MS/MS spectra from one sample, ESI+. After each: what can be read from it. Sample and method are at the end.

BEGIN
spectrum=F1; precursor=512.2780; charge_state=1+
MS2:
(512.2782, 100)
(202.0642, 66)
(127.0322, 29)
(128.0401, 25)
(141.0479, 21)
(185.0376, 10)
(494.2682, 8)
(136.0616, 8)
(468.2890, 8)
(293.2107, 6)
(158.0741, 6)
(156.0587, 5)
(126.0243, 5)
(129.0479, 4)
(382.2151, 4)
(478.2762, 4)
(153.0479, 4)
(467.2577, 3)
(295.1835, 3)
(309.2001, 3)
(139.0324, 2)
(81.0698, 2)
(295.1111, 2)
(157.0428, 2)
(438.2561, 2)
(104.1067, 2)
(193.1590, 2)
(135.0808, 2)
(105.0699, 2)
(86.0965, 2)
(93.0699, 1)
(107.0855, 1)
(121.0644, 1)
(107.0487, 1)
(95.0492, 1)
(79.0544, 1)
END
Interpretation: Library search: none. Tentative formulas, best first: C25H42N3O6S+ 0.66. The first would be C25H41N3O6S as [M+H]+. Under C25H42N3O6S+: peaks explained: 494.2682 C25H40N3O5S+, 468.2890 C24H42N3O4S+, 467.2577 C24H39N2O5S+, 382.2151 C19H32N3O3S+, 309.2001 C17H29N2OS+, 295.1835 C16H27N2OS+, 293.2107 C18H29O3+, 158.0741 C6H12N3S+, 156.0587 C6H10N3S+, 153.0479 C7H9N2S+, 141.0479 C6H9N2S+, 129.0479 C5H9N2S+, 127.0322 C5H7N2S+. Neutral losses: H2O to 494.2682, CO2 to 468.2890. Observed at 239 s.

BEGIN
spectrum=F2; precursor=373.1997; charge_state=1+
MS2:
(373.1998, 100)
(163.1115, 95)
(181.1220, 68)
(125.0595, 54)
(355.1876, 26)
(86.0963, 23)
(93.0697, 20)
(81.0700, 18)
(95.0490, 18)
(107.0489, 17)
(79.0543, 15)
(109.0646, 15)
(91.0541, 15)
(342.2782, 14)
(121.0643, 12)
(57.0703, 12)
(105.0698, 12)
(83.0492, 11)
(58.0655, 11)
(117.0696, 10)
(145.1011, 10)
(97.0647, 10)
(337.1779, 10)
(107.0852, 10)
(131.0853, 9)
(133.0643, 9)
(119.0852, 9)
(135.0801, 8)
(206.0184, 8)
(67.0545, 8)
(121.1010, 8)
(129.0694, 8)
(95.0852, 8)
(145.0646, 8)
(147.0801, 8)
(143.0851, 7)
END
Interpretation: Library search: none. No confident formula. Neutral losses: 2 H2O to 337.1779. Low-mass fragments fit 163.1115 C11H15O+, 145.1011 C11H13+, 143.0851 C11H11+, 135.0801 C9H11O+, 131.0853 C10H11+, 129.0694 C10H9+, 125.0595 C7H9O2+, 121.1010 C9H13+, 121.0643 C8H9O+, 119.0852 C9H11+, 117.0696 C9H9+, 109.0646 C7H9O+, 107.0852 C8H11+, 107.0489 C7H7O+, 105.0698 C8H9+, 97.0647 C6H9O+, 95.0852 C7H11+, 95.0490 C6H7O+, 93.0697 C7H9+, 91.0541 C7H7+, 86.0963 C5H12N+, 83.0492 C5H7O+, 81.0700 C6H9+, 79.0543 C6H7+, 67.0545 C5H7+, 58.0655 C3H8N+, 57.0703 C4H9+. Often a marker: 91.0541 (benzyl or tropylium), 86.0963 (leucine or isoleucine immonium); isomers are possible. Observed at 240 s.

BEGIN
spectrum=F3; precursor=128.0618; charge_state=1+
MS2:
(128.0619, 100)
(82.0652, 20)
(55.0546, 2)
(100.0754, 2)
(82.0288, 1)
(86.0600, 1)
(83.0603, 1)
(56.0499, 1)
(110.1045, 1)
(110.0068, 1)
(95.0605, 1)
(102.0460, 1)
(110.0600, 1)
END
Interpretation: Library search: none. No confident formula. Observed at 240 s.

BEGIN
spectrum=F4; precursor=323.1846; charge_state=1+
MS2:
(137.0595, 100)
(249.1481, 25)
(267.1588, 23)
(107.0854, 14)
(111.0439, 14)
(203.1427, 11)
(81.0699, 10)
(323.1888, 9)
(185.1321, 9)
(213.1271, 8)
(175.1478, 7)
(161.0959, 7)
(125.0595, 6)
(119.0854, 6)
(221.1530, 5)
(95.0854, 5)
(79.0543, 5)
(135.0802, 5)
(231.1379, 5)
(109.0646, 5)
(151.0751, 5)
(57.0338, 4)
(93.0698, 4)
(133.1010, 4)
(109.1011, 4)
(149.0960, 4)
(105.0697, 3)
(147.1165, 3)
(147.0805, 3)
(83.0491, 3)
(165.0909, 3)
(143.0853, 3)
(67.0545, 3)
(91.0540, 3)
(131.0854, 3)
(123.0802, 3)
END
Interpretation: Likely formula C18H26O5 ([M+H]+, ion C18H27O5+). Estimated probability 0.87. Observed at 244 s.
Annotated peaks: 57.0338 C3H5O+; 79.0543 C6H7+; 81.0699 C6H9+; 95.0854 C7H11+; 107.0854 C8H11+; 109.0646 C7H9O+; 111.0439 C6H7O2+; 119.0854 C9H11+; 125.0595 C7H9O2+ loss of C11H18O3; 135.0802 C9H11O+ loss of C9H16O4; 137.0595 C8H9O2+ loss of C10H18O3; 151.0751 C9H11O2+ loss of C9H16O3; 161.0959 C11H13O+ loss of C7H14O4; 175.1478 C13H19+ loss of C5H8O5; 185.1321 C14H17+ loss of C4H10O5; 203.1427 C14H19O+ loss of C4H8O4; 213.1271 C15H17O+ loss of C3H10O4; 221.1530 C14H21O2+ loss of C4H6O3; 231.1379 C15H19O2+ loss of C3H8O3; 249.1481 C15H21O3+ loss of C3H6O2; 267.1588 C15H23O4+ loss of C3H4O; 323.1888 C18H27O5+ precursor

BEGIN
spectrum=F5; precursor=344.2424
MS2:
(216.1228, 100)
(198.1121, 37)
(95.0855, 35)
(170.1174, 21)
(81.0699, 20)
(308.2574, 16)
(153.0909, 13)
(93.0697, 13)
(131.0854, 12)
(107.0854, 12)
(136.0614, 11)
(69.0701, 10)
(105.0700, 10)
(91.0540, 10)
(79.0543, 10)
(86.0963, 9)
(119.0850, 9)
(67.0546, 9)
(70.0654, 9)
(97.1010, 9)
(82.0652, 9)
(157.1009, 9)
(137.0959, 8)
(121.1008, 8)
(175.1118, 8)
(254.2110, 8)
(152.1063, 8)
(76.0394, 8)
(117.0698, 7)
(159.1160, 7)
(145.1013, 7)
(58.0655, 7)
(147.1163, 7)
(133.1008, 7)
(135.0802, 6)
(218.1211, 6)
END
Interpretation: Likely formula C18H33NO5 ([M+H]+, ion C18H34NO5+). Estimated probability 0.80. Observed at 244 s.
Annotated peaks: 58.0655 C3H8N+; 67.0546 C5H7+; 69.0701 C5H9+; 70.0654 C4H8N+; 76.0394 C2H6NO2+; 79.0543 C6H7+; 81.0699 C6H9+; 82.0652 C5H8N+; 86.0963 C5H12N+; 91.0540 C7H7+; 93.0697 C7H9+; 95.0855 C7H11+; 97.1010 C7H13+; 105.0700 C8H9+; 107.0854 C8H11+; 117.0698 C9H9+; 119.0850 C9H11+; 121.1008 C9H13+; 131.0854 C10H11+; 133.1008 C10H13+; 135.0802 C9H11O+; 137.0959 C9H13O+; 145.1013 C11H13+ loss of C7H21NO5; 147.1163 C11H15+ loss of C7H19NO5; 152.1063 C9H14NO+ loss of C9H20O4; 153.0909 C9H13O2+ loss of C9H21NO3; 157.1009 C12H13+ loss of C6H21NO5; 159.1160 C12H15+ loss of C6H19NO5; 170.1174 C9H16NO2+ loss of C9H18O3; 175.1118 C12H15O+ loss of C6H19NO4; 198.1121 C10H16NO3+ loss of C8H18O2; 216.1228 C10H18NO4+ loss of C8H16O; 254.2110 C15H28NO2+ loss of C3H6O3

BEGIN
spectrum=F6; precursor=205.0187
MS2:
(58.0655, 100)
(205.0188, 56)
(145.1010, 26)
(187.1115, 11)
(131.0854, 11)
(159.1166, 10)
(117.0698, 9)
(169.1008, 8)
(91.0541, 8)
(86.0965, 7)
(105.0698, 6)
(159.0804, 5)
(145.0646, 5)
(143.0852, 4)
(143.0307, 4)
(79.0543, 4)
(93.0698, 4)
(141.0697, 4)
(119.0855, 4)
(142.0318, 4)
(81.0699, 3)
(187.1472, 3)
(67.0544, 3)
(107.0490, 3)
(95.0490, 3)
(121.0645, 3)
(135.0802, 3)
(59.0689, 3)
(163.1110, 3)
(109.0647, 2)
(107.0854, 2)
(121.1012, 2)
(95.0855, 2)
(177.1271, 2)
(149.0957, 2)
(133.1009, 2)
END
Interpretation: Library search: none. No confident formula. Observed at 246 s.

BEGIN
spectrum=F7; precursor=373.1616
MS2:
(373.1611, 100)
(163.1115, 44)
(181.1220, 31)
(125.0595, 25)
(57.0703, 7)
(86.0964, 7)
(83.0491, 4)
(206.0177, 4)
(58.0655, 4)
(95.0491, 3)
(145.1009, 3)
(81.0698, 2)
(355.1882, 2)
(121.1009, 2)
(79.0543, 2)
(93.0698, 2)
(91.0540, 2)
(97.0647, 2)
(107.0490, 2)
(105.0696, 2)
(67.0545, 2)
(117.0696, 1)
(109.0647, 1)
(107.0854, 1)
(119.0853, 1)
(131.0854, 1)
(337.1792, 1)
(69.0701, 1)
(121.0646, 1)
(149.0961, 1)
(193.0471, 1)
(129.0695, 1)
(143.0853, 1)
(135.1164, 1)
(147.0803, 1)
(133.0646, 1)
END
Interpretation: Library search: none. No confident formula. Low-mass fragments fit 163.1115 C11H15O+, 145.1009 C11H13+, 125.0595 C7H9O2+, 121.1009 C9H13+, 95.0491 C6H7O+, 86.0964 C5H12N+, 83.0491 C5H7O+, 81.0698 C6H9+, 58.0655 C3H8N+, 57.0703 C4H9+. Often a marker: 86.0964 (leucine or isoleucine immonium); isomers are possible. Observed at 246 s.

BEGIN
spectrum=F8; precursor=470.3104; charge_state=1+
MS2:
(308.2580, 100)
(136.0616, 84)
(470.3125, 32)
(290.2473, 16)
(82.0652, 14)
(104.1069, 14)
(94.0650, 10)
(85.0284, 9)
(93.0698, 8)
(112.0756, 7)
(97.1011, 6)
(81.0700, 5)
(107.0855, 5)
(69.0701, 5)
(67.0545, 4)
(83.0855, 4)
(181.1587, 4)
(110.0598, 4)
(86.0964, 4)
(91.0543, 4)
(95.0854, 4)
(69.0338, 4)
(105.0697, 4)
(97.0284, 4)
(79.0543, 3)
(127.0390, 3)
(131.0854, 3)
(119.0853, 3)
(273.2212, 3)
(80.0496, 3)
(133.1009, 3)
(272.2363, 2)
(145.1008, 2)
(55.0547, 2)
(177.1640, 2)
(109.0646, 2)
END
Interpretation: Ion formula probably C25H44NO7+. Estimated probability 0.53. Observed at 247 s.
Annotated peaks: 67.0545 C5H7+; 69.0701 C5H9+; 81.0700 C6H9+; 82.0652 C5H8N+; 83.0855 C6H11+; 85.0284 C4H5O2+; 93.0698 C7H9+; 94.0650 C6H8N+; 97.1011 C7H13+; 104.1069 C5H14NO+; 107.0855 C8H11+; 110.0598 C6H8NO+; 112.0756 C6H10NO+; 181.1587 C12H21O+; 290.2473 C19H32NO+ loss of C6H12O6; 308.2580 C19H34NO2+ loss of C6H10O5; 470.3125 C25H44NO7+ precursor

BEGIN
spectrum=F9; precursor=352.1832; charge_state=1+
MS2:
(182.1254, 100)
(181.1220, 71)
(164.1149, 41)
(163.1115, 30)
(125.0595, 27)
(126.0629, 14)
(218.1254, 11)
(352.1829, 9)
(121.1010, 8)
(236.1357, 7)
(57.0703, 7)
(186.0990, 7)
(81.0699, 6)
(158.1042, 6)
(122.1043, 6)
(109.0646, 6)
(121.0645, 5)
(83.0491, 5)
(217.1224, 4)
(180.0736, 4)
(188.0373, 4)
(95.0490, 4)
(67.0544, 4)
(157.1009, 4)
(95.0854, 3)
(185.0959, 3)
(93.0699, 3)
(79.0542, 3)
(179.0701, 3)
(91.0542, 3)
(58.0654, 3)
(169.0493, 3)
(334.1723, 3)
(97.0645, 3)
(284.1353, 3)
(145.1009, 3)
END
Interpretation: Ion formula probably C19H27O6+. The selected precursor is its M+1 isotope peak. Observed at 247 s.

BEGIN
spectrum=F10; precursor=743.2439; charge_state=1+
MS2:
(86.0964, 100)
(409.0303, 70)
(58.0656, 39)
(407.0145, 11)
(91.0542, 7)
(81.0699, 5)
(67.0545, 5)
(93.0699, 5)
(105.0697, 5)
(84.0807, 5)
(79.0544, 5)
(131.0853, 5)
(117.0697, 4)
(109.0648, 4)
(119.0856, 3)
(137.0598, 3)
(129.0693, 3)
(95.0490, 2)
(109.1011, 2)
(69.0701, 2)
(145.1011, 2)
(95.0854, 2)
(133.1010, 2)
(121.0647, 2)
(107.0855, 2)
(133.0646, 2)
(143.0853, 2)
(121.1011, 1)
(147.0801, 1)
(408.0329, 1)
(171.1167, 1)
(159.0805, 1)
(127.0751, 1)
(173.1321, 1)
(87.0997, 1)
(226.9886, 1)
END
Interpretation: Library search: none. Tentative formulas, best first: C39H39N2O13+ 0.27. Low-mass fragments fit 93.0699 C7H9+, 91.0542 C7H7+, 86.0964 C5H12N+, 81.0699 C6H9+, 67.0545 C5H7+, 58.0656 C3H8N+. Often a marker: 86.0964 (leucine or isoleucine immonium); isomers are possible. Observed at 249 s.

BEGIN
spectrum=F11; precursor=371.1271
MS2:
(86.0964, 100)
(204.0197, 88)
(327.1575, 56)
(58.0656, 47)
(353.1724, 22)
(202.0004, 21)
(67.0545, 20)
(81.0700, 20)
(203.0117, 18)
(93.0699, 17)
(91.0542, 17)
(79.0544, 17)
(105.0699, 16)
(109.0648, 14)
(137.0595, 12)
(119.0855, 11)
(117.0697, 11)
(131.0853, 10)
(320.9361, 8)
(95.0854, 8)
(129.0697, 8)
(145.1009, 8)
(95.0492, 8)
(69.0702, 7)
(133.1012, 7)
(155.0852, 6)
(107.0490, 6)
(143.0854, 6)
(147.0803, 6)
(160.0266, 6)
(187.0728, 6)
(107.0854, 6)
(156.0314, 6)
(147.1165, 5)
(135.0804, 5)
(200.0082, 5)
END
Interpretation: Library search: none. No confident formula. Low-mass fragments fit 155.0852 C12H11+, 147.1165 C11H15+, 145.1009 C11H13+, 143.0854 C11H11+, 135.0804 C9H11O+, 133.1012 C10H13+, 131.0853 C10H11+, 129.0697 C10H9+, 119.0855 C9H11+, 117.0697 C9H9+, 109.0648 C7H9O+, 107.0854 C8H11+, 107.0490 C7H7O+, 105.0699 C8H9+, 95.0854 C7H11+, 95.0492 C6H7O+, 93.0699 C7H9+, 91.0542 C7H7+, 86.0964 C5H12N+, 81.0700 C6H9+, 79.0544 C6H7+, 69.0702 C5H9+, 67.0545 C5H7+, 58.0656 C3H8N+. Often a marker: 91.0542 (benzyl or tropylium), 86.0964 (leucine or isoleucine immonium); isomers are possible. Observed at 250 s.

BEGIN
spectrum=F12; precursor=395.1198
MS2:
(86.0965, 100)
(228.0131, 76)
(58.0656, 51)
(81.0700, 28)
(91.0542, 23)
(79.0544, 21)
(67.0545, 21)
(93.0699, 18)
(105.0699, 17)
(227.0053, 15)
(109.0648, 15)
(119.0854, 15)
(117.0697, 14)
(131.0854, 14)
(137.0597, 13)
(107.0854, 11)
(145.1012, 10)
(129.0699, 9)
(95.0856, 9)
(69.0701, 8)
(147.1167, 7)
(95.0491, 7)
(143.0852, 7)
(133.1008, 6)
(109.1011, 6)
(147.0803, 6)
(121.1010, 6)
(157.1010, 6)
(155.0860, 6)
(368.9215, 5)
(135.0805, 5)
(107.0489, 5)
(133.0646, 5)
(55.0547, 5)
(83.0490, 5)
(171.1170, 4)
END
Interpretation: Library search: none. Tentative formulas, best first: C16H19N4O8+ 0.46; C19H18F3N2O4+ 0.21; C22H17F2N2O3+ 0.10. Low-mass fragments fit 157.1010 C12H13+, 147.1167 C11H15+, 145.1012 C11H13+, 143.0852 C11H11+, 137.0597 C8H9O2+, 135.0805 C9H11O+, 133.1008 C10H13+, 131.0854 C10H11+, 129.0699 C10H9+, 121.1010 C9H13+, 119.0854 C9H11+, 117.0697 C9H9+, 109.1011 C8H13+, 109.0648 C7H9O+, 107.0854 C8H11+, 107.0489 C7H7O+, 105.0699 C8H9+, 95.0856 C7H11+, 95.0491 C6H7O+, 93.0699 C7H9+, 91.0542 C7H7+, 86.0965 C5H12N+, 81.0700 C6H9+, 79.0544 C6H7+, 69.0701 C5H9+, 67.0545 C5H7+, 58.0656 C3H8N+. Often a marker: 91.0542 (benzyl or tropylium), 86.0965 (leucine or isoleucine immonium); isomers are possible. Observed at 252 s.

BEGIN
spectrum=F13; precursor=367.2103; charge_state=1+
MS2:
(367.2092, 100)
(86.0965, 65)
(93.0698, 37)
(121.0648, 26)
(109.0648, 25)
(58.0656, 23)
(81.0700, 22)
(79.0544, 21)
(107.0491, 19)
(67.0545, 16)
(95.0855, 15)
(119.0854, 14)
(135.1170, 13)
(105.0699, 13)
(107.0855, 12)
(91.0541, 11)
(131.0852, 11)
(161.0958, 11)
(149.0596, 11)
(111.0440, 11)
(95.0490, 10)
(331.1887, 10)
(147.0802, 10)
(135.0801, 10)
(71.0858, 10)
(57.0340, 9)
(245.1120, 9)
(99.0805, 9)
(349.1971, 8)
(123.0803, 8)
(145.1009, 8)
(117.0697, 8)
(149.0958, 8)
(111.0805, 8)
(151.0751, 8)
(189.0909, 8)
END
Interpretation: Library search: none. No confident formula. Neutral losses: 2 H2O to 331.1887. Low-mass fragments fit 149.0958 C10H13O+, 145.1009 C11H13+, 135.1170 C10H15+, 135.0801 C9H11O+, 131.0852 C10H11+, 123.0803 C8H11O+, 121.0648 C8H9O+, 119.0854 C9H11+, 117.0697 C9H9+, 111.0805 C7H11O+, 111.0440 C6H7O2+, 109.0648 C7H9O+, 107.0855 C8H11+, 107.0491 C7H7O+, 105.0699 C8H9+, 99.0805 C6H11O+, 95.0855 C7H11+, 95.0490 C6H7O+, 93.0698 C7H9+, 91.0541 C7H7+, 86.0965 C5H12N+, 81.0700 C6H9+, 79.0544 C6H7+, 71.0858 C5H11+, 67.0545 C5H7+, 58.0656 C3H8N+, 57.0340 C3H5O+. Often a marker: 91.0541 (benzyl or tropylium), 86.0965 (leucine or isoleucine immonium); isomers are possible. Observed at 252 s.

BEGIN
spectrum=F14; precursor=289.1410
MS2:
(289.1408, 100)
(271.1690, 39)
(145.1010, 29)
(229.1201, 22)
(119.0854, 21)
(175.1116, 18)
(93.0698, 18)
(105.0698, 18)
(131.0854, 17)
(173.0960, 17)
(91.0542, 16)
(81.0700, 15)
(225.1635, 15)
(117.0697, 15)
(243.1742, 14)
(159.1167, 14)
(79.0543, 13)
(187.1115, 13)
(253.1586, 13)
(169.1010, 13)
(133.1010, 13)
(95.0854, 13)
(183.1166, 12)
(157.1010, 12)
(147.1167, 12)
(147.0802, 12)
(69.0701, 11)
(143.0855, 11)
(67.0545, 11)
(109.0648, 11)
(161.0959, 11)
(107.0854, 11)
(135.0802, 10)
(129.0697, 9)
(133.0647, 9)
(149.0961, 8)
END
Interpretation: Likely formula C15H22O4 ([M+Na]+, ion C15H22NaO4+). Estimated probability 0.93. Observed at 252 s.
Annotated peaks: 67.0545 C5H7+; 69.0701 C5H9+; 79.0543 C6H7+; 81.0700 C6H9+; 91.0542 C7H7+ loss of C8H15NaO4; 93.0698 C7H9+ loss of C8H13NaO4; 95.0854 C7H11+ loss of C8H11NaO4; 105.0698 C8H9+ loss of C7H13NaO4; 107.0854 C8H11+ loss of C7H11NaO4; 109.0648 C7H9O+ loss of C8H13NaO3; 117.0697 C9H9+ loss of C6H13NaO4; 119.0854 C9H11+ loss of C6H11NaO4; 129.0697 C10H9+ loss of C5H13NaO4; 131.0854 C10H11+ loss of C5H11NaO4; 133.0647 C9H9O+ loss of C6H13NaO3; 133.1010 C10H13+ loss of C5H9NaO4; 135.0802 C9H11O+ loss of C6H11NaO3; 143.0855 C11H11+ loss of C4H11NaO4; 145.1010 C11H13+ loss of C4H9NaO4; 147.0802 C10H11O+ loss of C5H11NaO3; 147.1167 C11H15+ loss of C4H7NaO4; 149.0961 C10H13O+ loss of C5H9NaO3; 157.1010 C12H13+ loss of C3H9NaO4; 159.1167 C12H15+ loss of C3H7NaO4; 161.0959 C11H13O+ loss of C4H9NaO3; 169.1010 C13H13+ loss of C2H9NaO4; 173.0960 C12H13O+ loss of C3H9NaO3; 175.1116 C12H15O+ loss of C3H7NaO3; 183.1166 C14H15+ loss of CH7NaO4; 187.1115 C13H15O+ loss of C2H7NaO3; 229.1201 C13H18NaO2+ loss of C2H4O2; 289.1408 C15H22NaO4+ precursor

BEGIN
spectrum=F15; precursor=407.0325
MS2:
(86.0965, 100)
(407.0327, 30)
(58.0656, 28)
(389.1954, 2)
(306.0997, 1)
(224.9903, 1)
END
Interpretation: Likely formula C15H24Br2N2O ([M+H]+, ion C15H25Br2N2O+). Estimated probability 0.79. Observed at 254 s.
Candidates for C15H24Br2N2O [M+H]+, with the chance of each: Aplysamine-1, CN(C)CCCOc1c(Br)cc(CCN(C)C)cc1Br (0.46); not listed (0.54)
Annotated peaks: 58.0656 C3H8N+; 86.0965 C5H12N+; 407.0327 C15H25Br2N2O+ precursor

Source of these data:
Source given for the study: environmental samples
Acquired on: Q Exactive
Preparation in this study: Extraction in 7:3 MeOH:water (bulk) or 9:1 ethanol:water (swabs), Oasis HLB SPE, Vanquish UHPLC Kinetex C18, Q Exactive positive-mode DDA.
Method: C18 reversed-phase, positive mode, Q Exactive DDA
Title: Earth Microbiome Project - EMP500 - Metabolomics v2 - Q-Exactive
